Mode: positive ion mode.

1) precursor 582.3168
mz:86.097 RelativeIntensity:2446 assignment:C5H12N+ | mz:104.107 RelativeIntensity:804 assignment:C5H14NO+ | mz:146.981 RelativeIntensity:1207 assignment:C2H5NaO4P+ | mz:399.249 RelativeIntensity:6934 | mz:400.250 RelativeIntensity:574 | mz:523.241 RelativeIntensity:10000 assignment:C25H41NaO8P+ loss of C3H9N | mz:524.247 RelativeIntensity:1161 | mz:582.314 RelativeIntensity:5820 assignment:C28H50NNaO8P+ (precursor)
Annotation?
Probably PC 20:3, C28H50NO8P, as [M+Na]+.

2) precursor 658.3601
mz:43.018 RelativeIntensity:345 | mz:83.011 RelativeIntensity:483 | mz:85.028 RelativeIntensity:854 assignment:C4H5O2+ | mz:104.106 RelativeIntensity:909 assignment:C5H14NO+ | mz:283.019 RelativeIntensity:496 | mz:293.079 RelativeIntensity:442 assignment:C18H13O4+ | mz:309.257 RelativeIntensity:2037 assignment:C23H33+ | mz:310.259 RelativeIntensity:372 |
mz:336.986 RelativeIntensity:408 | mz:337.247 RelativeIntensity:421 | mz:355.261 RelativeIntensity:2178 assignment:C24H35O2+ | mz:373.270 RelativeIntensity:1915 | mz:374.277 RelativeIntensity:465 | mz:405.293 RelativeIntensity:856 | mz:411.284 RelativeIntensity:853 | mz:482.325 RelativeIntensity:10000 assignment:C30H44NO4+ |
mz:482.381 RelativeIntensity:2257 | mz:482.438 RelativeIntensity:342 | mz:483.329 RelativeIntensity:1155 | mz:612.233 RelativeIntensity:1315 | mz:613.236 RelativeIntensity:576 | mz:641.266 RelativeIntensity:829
What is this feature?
Ion formula probably C36H52NO10+. The call may need more than this one scan.

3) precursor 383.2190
mz:84.085 RelativeIntensity:516 | mz:85.029 RelativeIntensity:606 assignment:C4H5O2+ | mz:93.069 RelativeIntensity:876 assignment:C7H9+ | mz:95.085 RelativeIntensity:682 assignment:C7H11+ | mz:100.111 RelativeIntensity:703 | mz:101.116 RelativeIntensity:751 | mz:121.064 RelativeIntensity:439 assignment:C8H9O+ | mz:137.132 RelativeIntensity:600 assignment:C10H17+ |
mz:151.075 RelativeIntensity:439 assignment:C9H11O2+ | mz:165.051 RelativeIntensity:901 | mz:168.992 RelativeIntensity:418 | mz:177.162 RelativeIntensity:418 | mz:195.139 RelativeIntensity:426 | mz:223.132 RelativeIntensity:3679 assignment:C13H19O3+ | mz:224.130 RelativeIntensity:458 | mz:227.109 RelativeIntensity:613 |
mz:269.150 RelativeIntensity:443 assignment:C16H22NaO2+ | mz:293.084 RelativeIntensity:614 | mz:320.152 RelativeIntensity:559 | mz:321.282 RelativeIntensity:458 | mz:365.208 RelativeIntensity:3179 assignment:C22H30NaO3+ loss of H2O | mz:383.219 RelativeIntensity:10000 assignment:C22H32NaO4+ (precursor)
What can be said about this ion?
Likely formula C22H32O4 ([M+Na]+, ion C22H32NaO4+).
Possible structures for C22H32O4 [M+Na]+ (probability): Iloprost, CC#CCC(C)C(O)C=CC1C(O)CC2CC(=CCCCC(=O)O)CC21, p=10%; Macrophorin A, C=C1CCC2C(C)(C)CCCC2(C)C1CC12OC1C(O)C(CO)=CC2=O, p=9%; Neomacrophorin VII, C=C1CCC2C(C)(C)C(O)CCC2(C)C1CC12OC1C(O)C(C)=CC2=O, p=4%; not listed, p=77%

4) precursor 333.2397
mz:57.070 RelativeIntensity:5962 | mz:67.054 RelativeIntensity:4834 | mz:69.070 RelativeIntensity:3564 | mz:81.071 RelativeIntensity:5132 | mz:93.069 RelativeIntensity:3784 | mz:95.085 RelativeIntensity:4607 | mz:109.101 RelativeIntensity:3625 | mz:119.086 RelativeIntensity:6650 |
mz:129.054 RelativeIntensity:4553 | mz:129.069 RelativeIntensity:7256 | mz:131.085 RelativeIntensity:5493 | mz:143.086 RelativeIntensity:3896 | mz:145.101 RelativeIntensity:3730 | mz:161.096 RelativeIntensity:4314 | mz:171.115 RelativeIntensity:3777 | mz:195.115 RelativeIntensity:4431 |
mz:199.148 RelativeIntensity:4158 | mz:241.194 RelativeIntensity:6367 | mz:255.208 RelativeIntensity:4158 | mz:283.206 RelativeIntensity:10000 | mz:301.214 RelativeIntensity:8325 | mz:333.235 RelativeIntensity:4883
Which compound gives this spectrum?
Precursor loses CH4O to 301.214. Low-mass fragments fit 131.085 C10H11+, 129.054 C6H9O3+, 119.086 C9H11+, 109.101 C8H13+, 95.085 C7H11+, 69.070 C5H9+, 67.054 C5H7+, 57.070 C4H9+.

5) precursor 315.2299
mz:55.055 RelativeIntensity:8433 assignment:C4H7+ | mz:67.053 RelativeIntensity:4634 assignment:C5H7+ | mz:73.064 RelativeIntensity:5820 assignment:C4H9O+ | mz:95.086 RelativeIntensity:3904 assignment:C7H11+ | mz:109.101 RelativeIntensity:3523 assignment:C8H13+ | mz:119.084 RelativeIntensity:4561 | mz:121.101 RelativeIntensity:3757 assignment:C9H13+ | mz:129.069 RelativeIntensity:3357 assignment:C10H9+ |
mz:131.085 RelativeIntensity:9546 assignment:C10H11+ | mz:143.085 RelativeIntensity:9863 assignment:C11H11+ | mz:157.101 RelativeIntensity:8291 assignment:C12H13+ | mz:159.116 RelativeIntensity:6553 assignment:C12H15+ | mz:171.115 RelativeIntensity:7788 | mz:185.091 RelativeIntensity:5068 | mz:185.133 RelativeIntensity:7583 assignment:C14H17+ | mz:199.109 RelativeIntensity:3691 |
mz:199.147 RelativeIntensity:3445 assignment:C15H19+ | mz:213.126 RelativeIntensity:5083 | mz:223.145 RelativeIntensity:3650 | mz:241.191 RelativeIntensity:7627 | mz:283.204 RelativeIntensity:10000 | mz:315.231 RelativeIntensity:7690 assignment:C21H31O2+ (precursor)
Which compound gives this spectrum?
Composition C21H31O2+; not identified further.

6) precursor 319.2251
mz:69.071 RelativeIntensity:848 | mz:79.054 RelativeIntensity:870 assignment:C6H7+ | mz:87.044 RelativeIntensity:3074 assignment:C4H7O2+ | mz:91.054 RelativeIntensity:3682 assignment:C7H7+ | mz:93.070 RelativeIntensity:1270 assignment:C7H9+ | mz:95.085 RelativeIntensity:757 assignment:C7H11+ | mz:97.066 RelativeIntensity:848 | mz:105.070 RelativeIntensity:6724 assignment:C8H9+ |
mz:107.086 RelativeIntensity:1555 assignment:C8H11+ | mz:109.102 RelativeIntensity:1658 assignment:C8H13+ | mz:115.038 RelativeIntensity:872 | mz:119.085 RelativeIntensity:6797 assignment:C9H11+ | mz:123.080 RelativeIntensity:1038 assignment:C8H11O+ | mz:125.059 RelativeIntensity:804 assignment:C7H9O2+ | mz:131.084 RelativeIntensity:1316 assignment:C10H11+ | mz:133.101 RelativeIntensity:3020 assignment:C10H13+ |
mz:143.084 RelativeIntensity:833 | mz:187.147 RelativeIntensity:1169 assignment:C14H19+ | mz:189.162 RelativeIntensity:10000 | mz:199.111 RelativeIntensity:822 | mz:283.206 RelativeIntensity:854 assignment:C20H27O+ loss of 2 H2O | mz:301.213 RelativeIntensity:1790
What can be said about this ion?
Likely formula C20H30O3 ([M+H]+, ion C20H31O3+).

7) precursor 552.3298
mz:59.073 RelativeIntensity:232 | mz:86.098 RelativeIntensity:881 | mz:104.107 RelativeIntensity:9351 assignment:C5H14NO+ | mz:123.080 RelativeIntensity:267 | mz:124.998 RelativeIntensity:699 | mz:184.072 RelativeIntensity:10000 assignment:C5H15NO4P+ | mz:199.031 RelativeIntensity:280 | mz:258.105 RelativeIntensity:459 |
mz:312.123 RelativeIntensity:213 | mz:363.095 RelativeIntensity:590 | mz:376.292 RelativeIntensity:253 | mz:434.225 RelativeIntensity:343 | mz:454.259 RelativeIntensity:217 | mz:464.239 RelativeIntensity:1851 assignment:C21H39NO8P+ loss of C5H12O | mz:516.303 RelativeIntensity:361 | mz:518.322 RelativeIntensity:2529 |
mz:519.322 RelativeIntensity:253 | mz:534.314 RelativeIntensity:986 | mz:535.313 RelativeIntensity:222
Which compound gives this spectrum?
A weak lead: LPC 18:2;O2, C26H50NO9P, [M+H]+.

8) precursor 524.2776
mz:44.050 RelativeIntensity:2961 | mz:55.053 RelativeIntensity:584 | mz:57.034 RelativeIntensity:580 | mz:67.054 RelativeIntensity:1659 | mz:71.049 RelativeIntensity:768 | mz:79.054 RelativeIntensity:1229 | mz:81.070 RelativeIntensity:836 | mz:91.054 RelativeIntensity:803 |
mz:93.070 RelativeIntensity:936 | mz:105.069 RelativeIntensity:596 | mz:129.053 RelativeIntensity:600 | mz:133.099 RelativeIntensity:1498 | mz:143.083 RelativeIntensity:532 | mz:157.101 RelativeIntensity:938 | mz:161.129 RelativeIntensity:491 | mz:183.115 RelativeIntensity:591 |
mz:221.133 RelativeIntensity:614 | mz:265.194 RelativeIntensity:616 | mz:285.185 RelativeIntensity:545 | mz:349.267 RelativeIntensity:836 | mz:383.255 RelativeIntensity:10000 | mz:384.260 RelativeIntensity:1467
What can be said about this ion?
Ranked ion formulas (unconfirmed): C26H42N3O6S+ (score 0.17, explains 78%). Low-mass fragments fit 157.101 C12H13+, 105.069 C8H9+, 93.070 C7H9+, 91.054 C7H7+, 79.054 C6H7+, 71.049 C4H7O+, 67.054 C5H7+, 57.034 C3H5O+, 55.053 C4H7+.

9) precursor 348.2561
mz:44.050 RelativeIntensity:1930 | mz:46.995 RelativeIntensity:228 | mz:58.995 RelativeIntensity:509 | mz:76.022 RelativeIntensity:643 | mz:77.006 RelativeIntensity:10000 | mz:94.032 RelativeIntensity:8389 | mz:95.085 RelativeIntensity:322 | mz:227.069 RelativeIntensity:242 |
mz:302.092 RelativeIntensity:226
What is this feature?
Ranked ion formulas (unconfirmed): C18H38NO3S+ (score 0.52, explains 58%). The first would be C18H37NO3S as [M+H]+. Assuming C18H38NO3S+: fragment formulas: 94.032 C2H8NOS+, 77.006 C2H5OS+, 76.022 C2H6NS+, 58.995 C2H3S+, 44.050 C2H6N+.

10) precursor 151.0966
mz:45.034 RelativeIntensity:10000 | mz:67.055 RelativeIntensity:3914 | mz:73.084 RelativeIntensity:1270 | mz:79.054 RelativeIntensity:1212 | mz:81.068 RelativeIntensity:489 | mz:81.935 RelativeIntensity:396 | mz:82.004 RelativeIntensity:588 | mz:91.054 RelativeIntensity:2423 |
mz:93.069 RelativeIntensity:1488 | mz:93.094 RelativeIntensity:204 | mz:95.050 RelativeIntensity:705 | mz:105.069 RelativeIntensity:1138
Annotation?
Low-mass fragments fit 91.054 C7H7+. Possible markers: 91.054 (benzyl or tropylium).

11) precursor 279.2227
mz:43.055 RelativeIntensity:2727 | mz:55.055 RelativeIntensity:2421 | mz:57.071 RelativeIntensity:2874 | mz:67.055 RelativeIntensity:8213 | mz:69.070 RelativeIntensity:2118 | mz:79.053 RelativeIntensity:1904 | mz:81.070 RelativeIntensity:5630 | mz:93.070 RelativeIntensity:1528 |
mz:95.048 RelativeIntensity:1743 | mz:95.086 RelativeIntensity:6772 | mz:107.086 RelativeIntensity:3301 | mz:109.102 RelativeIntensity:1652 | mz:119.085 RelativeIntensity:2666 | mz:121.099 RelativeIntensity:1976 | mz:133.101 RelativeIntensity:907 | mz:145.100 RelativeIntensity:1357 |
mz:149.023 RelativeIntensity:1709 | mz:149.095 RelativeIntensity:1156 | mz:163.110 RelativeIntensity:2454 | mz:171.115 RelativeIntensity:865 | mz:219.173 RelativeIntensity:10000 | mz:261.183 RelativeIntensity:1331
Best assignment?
Low-mass fragments fit 69.070 C5H9+.

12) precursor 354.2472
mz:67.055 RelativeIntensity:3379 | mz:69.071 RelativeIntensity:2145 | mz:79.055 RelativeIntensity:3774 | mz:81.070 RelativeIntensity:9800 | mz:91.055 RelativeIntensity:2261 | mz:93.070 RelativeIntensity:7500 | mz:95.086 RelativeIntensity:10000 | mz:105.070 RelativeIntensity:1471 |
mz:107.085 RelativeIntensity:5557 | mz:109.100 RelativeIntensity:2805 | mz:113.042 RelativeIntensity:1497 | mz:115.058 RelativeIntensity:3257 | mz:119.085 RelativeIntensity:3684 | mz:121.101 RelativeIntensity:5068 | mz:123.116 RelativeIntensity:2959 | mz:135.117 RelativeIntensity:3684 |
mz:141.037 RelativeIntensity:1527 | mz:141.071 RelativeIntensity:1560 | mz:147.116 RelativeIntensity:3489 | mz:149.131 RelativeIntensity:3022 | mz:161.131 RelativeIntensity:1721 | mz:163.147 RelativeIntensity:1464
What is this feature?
Ranked ion formulas (unconfirmed): C16H36NO7+ (score 0.17, explains 64%). Low-mass fragments fit 147.116 C11H15+, 135.117 C10H15+, 121.101 C9H13+, 119.085 C9H11+, 109.100 C8H13+, 107.085 C8H11+, 105.070 C8H9+, 95.086 C7H11+, 93.070 C7H9+, 91.055 C7H7+, 81.070 C6H9+, 67.055 C5H7+. Possible markers: 91.055 (benzyl or tropylium).

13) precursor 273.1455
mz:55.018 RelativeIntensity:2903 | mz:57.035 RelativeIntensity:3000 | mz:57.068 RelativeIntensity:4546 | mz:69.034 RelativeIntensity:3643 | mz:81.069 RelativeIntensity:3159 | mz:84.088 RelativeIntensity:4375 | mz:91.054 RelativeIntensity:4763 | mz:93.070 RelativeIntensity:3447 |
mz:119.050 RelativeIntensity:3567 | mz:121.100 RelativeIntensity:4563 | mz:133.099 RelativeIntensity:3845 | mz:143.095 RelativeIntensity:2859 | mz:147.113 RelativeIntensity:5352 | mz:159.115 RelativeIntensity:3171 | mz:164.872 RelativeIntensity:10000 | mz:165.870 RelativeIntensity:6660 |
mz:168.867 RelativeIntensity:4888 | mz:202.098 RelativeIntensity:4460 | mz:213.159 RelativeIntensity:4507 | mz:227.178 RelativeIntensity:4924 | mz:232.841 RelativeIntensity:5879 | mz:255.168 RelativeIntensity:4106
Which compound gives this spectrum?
Low-mass fragments fit 93.070 C7H9+, 91.054 C7H7+, 55.018 C3H3O+. Possible markers: 91.054 (benzyl or tropylium).

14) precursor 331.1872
mz:55.055 RelativeIntensity:3069 assignment:C4H7+ | mz:57.070 RelativeIntensity:2722 assignment:C4H9+ | mz:67.055 RelativeIntensity:4331 | mz:69.069 RelativeIntensity:4314 assignment:C5H9+ | mz:71.049 RelativeIntensity:2722 assignment:C4H7O+ | mz:81.069 RelativeIntensity:4961 assignment:C6H9+ | mz:83.088 RelativeIntensity:4873 | mz:85.100 RelativeIntensity:2578 assignment:C6H13+ |
mz:91.054 RelativeIntensity:3772 assignment:C7H7+ | mz:95.085 RelativeIntensity:3848 assignment:C7H11+ | mz:129.068 RelativeIntensity:2225 | mz:131.085 RelativeIntensity:3186 assignment:C10H11+ | mz:161.023 RelativeIntensity:2181 | mz:193.160 RelativeIntensity:2092 | mz:207.118 RelativeIntensity:2310 | mz:217.186 RelativeIntensity:2246 |
mz:227.140 RelativeIntensity:2683 assignment:C14H20NaO+ | mz:243.211 RelativeIntensity:2251 | mz:271.163 RelativeIntensity:2520 | mz:299.136 RelativeIntensity:3840 | mz:299.195 RelativeIntensity:3274 | mz:331.188 RelativeIntensity:10000 assignment:C18H28NaO4+ (precursor)
Identity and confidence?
Ion formula probably C18H28NaO4+.

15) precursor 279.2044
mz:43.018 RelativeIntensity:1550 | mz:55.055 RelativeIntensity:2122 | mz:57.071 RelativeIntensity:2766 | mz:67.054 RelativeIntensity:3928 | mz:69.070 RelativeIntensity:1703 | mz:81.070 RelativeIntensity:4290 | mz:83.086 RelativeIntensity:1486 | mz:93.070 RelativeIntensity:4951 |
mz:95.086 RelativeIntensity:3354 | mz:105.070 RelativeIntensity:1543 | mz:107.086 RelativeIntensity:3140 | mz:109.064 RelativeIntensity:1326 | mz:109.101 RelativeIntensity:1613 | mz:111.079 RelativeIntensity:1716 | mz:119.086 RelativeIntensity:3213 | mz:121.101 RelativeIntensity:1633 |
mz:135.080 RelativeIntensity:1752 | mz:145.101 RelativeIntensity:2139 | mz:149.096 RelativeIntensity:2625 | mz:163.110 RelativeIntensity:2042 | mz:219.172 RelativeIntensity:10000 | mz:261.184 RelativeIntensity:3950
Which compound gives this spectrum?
Low-mass fragments fit 135.080 C9H11O+, 109.101 C8H13+, 109.064 C7H9O+, 105.070 C8H9+, 95.086 C7H11+, 81.070 C6H9+, 69.070 C5H9+, 67.054 C5H7+, 55.055 C4H7+.

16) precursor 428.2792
mz:76.040 RelativeIntensity:5820 assignment:C2H6NO2+ | mz:81.070 RelativeIntensity:505 assignment:C6H9+ | mz:85.066 RelativeIntensity:577 assignment:C5H9O+ | mz:95.085 RelativeIntensity:627 assignment:C7H11+ | mz:107.084 RelativeIntensity:443 assignment:C8H11+ | mz:109.100 RelativeIntensity:807 | mz:121.065 RelativeIntensity:1876 assignment:C8H9O+ | mz:121.100 RelativeIntensity:656 assignment:C9H13+ |
mz:135.079 RelativeIntensity:442 | mz:147.079 RelativeIntensity:581 assignment:C10H11O+ | mz:171.081 RelativeIntensity:668 assignment:C12H11O+ | mz:173.095 RelativeIntensity:742 assignment:C12H13O+ | mz:199.143 RelativeIntensity:464 | mz:225.124 RelativeIntensity:591 | mz:227.174 RelativeIntensity:457 | mz:253.159 RelativeIntensity:820 assignment:C18H21O+ |
mz:269.188 RelativeIntensity:737 assignment:C19H25O+ | mz:335.236 RelativeIntensity:1469 assignment:C24H31O+ loss of C2H7NO3 | mz:353.246 RelativeIntensity:10000 assignment:C24H33O2+ loss of C2H5NO2 | mz:354.246 RelativeIntensity:483 | mz:371.258 RelativeIntensity:457 assignment:C24H35O3+ loss of C2H3NO | mz:428.277 RelativeIntensity:3206 assignment:C26H38NO4+ (precursor)
Annotation?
Likely formula C26H37NO4 ([M+H]+, ion C26H38NO4+).
Possible structures for C26H37NO4 [M+H]+ (probability): CC(CCC(=O)NCC(=O)O)C1CCC2C3CCC4=CC(=O)C=CC4(C)C3CCC12C (in silico), p=16%; not listed, p=84%

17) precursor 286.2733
mz:44.050 RelativeIntensity:2068 assignment:C2H6N+ | mz:55.055 RelativeIntensity:3486 assignment:C4H7+ | mz:56.050 RelativeIntensity:7549 assignment:C3H6N+ | mz:57.070 RelativeIntensity:3867 assignment:C4H9+ | mz:67.055 RelativeIntensity:2017 | mz:69.071 RelativeIntensity:3638 | mz:71.085 RelativeIntensity:2140 assignment:C5H11+ | mz:82.067 RelativeIntensity:2174 |
mz:83.086 RelativeIntensity:3171 assignment:C6H11+ | mz:95.086 RelativeIntensity:3108 assignment:C7H11+ | mz:96.080 RelativeIntensity:2380 assignment:C6H10N+ | mz:163.075 RelativeIntensity:1947 | mz:164.872 RelativeIntensity:5581 | mz:165.091 RelativeIntensity:3372 | mz:191.105 RelativeIntensity:4441 | mz:201.053 RelativeIntensity:2651 |
mz:205.121 RelativeIntensity:3513 | mz:217.120 RelativeIntensity:3931 | mz:238.252 RelativeIntensity:9380 assignment:C16H32N+ loss of CH4O2 | mz:245.151 RelativeIntensity:2280 | mz:250.251 RelativeIntensity:4346 | mz:268.262 RelativeIntensity:10000 assignment:C17H34NO+ loss of H2O
Which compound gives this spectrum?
A weak lead: SPB 17:1;O2, C17H35NO2, [M+H]+.

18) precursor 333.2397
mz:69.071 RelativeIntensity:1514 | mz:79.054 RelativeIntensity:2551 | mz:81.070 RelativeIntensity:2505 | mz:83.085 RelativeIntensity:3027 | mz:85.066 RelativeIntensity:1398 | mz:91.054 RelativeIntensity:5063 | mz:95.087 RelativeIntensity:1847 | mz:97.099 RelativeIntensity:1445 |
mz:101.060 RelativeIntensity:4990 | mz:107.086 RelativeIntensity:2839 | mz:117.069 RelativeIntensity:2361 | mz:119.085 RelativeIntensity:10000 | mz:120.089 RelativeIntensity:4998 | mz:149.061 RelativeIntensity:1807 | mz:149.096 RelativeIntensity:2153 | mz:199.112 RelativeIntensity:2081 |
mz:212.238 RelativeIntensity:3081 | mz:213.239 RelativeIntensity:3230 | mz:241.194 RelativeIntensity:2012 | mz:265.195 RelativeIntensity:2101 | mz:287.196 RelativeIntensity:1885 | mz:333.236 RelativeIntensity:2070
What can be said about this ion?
Low-mass fragments fit 119.085 C9H11+, 117.069 C9H9+, 101.060 C5H9O2+, 91.054 C7H7+, 83.085 C6H11+, 81.070 C6H9+, 79.054 C6H7+. Possible markers: 91.054 (benzyl or tropylium).

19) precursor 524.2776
mz:43.055 RelativeIntensity:1299 | mz:70.065 RelativeIntensity:731 assignment:C4H8N+ | mz:79.055 RelativeIntensity:830 assignment:C6H7+ | mz:91.053 RelativeIntensity:768 assignment:C7H7+ | mz:119.086 RelativeIntensity:1376 assignment:C9H11+ | mz:121.100 RelativeIntensity:721 assignment:C9H13+ | mz:129.053 RelativeIntensity:742 | mz:129.068 RelativeIntensity:844 |
mz:131.085 RelativeIntensity:1005 assignment:C10H11+ | mz:133.100 RelativeIntensity:772 | mz:135.081 RelativeIntensity:1047 | mz:135.117 RelativeIntensity:943 assignment:C10H15+ | mz:145.100 RelativeIntensity:1171 assignment:C11H13+ | mz:159.116 RelativeIntensity:1051 assignment:C12H15+ | mz:171.116 RelativeIntensity:928 assignment:C13H15+ | mz:184.073 RelativeIntensity:704 assignment:C5H15NO4P+ |
mz:227.138 RelativeIntensity:797 | mz:267.211 RelativeIntensity:1091 assignment:C20H27+ | mz:349.268 RelativeIntensity:1384 | mz:352.264 RelativeIntensity:803 | mz:383.257 RelativeIntensity:10000 assignment:C25H35O3+ | mz:384.255 RelativeIntensity:1058
Which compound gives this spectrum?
Ion formula probably C27H43NO7P+.

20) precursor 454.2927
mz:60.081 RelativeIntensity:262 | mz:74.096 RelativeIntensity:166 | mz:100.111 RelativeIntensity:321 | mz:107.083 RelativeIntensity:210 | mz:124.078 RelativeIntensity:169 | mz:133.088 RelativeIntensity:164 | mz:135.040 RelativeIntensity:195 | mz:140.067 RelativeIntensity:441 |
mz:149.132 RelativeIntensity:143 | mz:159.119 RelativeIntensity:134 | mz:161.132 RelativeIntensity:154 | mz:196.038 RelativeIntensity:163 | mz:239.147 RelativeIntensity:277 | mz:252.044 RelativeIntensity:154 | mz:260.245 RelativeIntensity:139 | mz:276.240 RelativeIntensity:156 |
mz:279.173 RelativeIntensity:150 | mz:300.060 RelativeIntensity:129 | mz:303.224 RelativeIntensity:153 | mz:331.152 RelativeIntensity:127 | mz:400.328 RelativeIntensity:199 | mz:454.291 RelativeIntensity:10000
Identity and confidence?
Low-mass fragments fit 161.132 C12H17+, 149.132 C11H17+, 74.096 C4H12N+, 60.081 C3H10N+.

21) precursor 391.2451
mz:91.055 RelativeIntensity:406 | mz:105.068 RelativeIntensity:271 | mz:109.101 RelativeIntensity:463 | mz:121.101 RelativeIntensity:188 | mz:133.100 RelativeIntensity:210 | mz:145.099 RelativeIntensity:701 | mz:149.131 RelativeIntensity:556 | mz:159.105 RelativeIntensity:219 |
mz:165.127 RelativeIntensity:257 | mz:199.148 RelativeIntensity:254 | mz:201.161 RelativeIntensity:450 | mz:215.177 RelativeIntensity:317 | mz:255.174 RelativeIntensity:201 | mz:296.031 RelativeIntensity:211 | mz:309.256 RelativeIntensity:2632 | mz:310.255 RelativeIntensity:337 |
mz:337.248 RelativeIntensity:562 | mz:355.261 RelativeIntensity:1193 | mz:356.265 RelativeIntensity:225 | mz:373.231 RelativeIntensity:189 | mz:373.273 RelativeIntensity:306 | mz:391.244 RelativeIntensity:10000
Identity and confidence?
Ion formula probably C21H36NaO5+.

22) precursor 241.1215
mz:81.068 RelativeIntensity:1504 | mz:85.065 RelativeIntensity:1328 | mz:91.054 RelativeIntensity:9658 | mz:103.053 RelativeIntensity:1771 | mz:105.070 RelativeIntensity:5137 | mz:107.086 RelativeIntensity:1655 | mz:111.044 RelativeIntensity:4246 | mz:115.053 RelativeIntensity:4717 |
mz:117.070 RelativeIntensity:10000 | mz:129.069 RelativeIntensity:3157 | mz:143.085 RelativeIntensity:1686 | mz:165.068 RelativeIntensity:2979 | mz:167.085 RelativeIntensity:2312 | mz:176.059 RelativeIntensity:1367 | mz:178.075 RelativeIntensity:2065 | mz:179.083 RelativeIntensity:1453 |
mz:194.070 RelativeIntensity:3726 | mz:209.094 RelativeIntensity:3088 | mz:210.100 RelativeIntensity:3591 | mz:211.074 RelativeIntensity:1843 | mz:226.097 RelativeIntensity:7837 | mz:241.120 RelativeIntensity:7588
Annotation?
Precursor loses CH4O to 209.094. Low-mass fragments fit 143.085 C11H11+, 117.070 C9H9+, 111.044 C6H7O2+, 105.070 C8H9+, 91.054 C7H7+, 85.065 C5H9O+. Possible markers: 91.054 (benzyl or tropylium).

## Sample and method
Organism or sample type: Homo sapiens
Instrument: 6545 Q-TOF LC/MS
Study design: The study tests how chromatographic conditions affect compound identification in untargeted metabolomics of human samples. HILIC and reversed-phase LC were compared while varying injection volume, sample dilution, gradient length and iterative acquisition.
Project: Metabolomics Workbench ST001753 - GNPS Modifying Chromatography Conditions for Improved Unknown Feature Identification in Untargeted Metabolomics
Tags: GNPS
